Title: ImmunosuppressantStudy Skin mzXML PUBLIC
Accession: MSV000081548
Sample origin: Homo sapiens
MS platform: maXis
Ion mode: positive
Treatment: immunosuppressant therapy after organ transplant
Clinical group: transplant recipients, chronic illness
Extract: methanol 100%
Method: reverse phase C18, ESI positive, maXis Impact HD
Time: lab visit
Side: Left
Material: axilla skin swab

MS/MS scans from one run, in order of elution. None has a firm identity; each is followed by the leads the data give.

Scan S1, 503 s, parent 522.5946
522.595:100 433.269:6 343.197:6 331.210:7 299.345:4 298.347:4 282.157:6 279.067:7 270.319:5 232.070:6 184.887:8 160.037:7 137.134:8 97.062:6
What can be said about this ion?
Tentative composition C36H76N+. A better scan would help confirm this.

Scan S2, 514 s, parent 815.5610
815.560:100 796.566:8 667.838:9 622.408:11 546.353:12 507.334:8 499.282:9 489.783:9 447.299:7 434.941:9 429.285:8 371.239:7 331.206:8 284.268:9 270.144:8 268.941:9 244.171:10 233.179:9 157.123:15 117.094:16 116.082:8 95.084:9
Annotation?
Tentative composition C46H81NaO8P+. This ion alone may not settle the call.

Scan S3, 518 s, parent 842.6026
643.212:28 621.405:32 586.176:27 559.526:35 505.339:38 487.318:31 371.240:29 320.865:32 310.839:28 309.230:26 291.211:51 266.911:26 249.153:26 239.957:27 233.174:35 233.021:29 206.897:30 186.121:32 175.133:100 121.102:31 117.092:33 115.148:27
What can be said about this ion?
Small ions: 121.102 C9H13+, 115.148 C8H19+.

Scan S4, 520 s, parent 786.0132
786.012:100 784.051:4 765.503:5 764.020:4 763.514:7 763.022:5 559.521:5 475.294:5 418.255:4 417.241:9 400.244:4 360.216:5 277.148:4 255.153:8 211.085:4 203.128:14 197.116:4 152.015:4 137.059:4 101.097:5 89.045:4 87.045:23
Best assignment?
Small ions: 101.097 C6H13O+, 87.045 C4H7O2+.

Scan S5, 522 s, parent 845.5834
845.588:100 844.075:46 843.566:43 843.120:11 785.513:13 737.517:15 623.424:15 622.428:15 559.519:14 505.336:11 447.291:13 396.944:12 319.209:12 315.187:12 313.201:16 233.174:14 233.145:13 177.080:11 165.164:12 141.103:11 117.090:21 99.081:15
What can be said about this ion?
Small ions: 165.164 C12H21+, 141.103 C7H13N2O+, 99.081 C6H11O+.
